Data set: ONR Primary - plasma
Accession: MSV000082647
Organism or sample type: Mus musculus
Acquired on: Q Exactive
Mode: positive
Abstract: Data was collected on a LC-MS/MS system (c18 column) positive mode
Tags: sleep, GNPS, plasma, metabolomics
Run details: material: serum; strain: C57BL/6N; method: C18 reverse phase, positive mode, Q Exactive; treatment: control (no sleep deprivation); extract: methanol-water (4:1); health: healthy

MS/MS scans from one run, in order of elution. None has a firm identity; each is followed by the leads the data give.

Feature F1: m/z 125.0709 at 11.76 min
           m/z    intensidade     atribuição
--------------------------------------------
       83.0605            215 C4H7N2+ (loss of C2H2O)
       84.0446            337 C4H6NO+ (loss of C2H3N)
       84.0557            484
       97.0760             42 C5H9N2+ (loss of CO)
      107.0604            155 C6H7N2+ (loss of H2O)
      125.0714            999    precursor
Interpretation: The ion is C6H9N2O+. Likely class: Diazines. Estimated probability 1.00.

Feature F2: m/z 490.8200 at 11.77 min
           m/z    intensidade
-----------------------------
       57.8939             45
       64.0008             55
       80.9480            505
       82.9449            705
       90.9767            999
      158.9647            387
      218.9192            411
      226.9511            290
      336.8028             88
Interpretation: Reads as inorganic or metal-containing ion. Estimated probability 0.80.

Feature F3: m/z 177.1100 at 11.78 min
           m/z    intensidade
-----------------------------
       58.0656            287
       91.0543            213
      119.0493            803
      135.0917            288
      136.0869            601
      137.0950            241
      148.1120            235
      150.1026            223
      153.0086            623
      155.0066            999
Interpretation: Fragments with one fitting formula: 58.0656 C3H8N+.

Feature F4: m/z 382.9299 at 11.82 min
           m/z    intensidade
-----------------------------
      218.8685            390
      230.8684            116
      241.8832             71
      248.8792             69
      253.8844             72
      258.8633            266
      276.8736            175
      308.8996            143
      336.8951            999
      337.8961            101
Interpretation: Reads as inorganic or metal-containing ion. Estimated probability 0.80.

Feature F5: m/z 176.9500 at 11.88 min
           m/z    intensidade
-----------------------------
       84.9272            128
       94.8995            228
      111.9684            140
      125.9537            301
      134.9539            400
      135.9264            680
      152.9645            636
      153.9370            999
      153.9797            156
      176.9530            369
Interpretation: Reads as inorganic or metal-containing ion. Estimated probability 0.80.
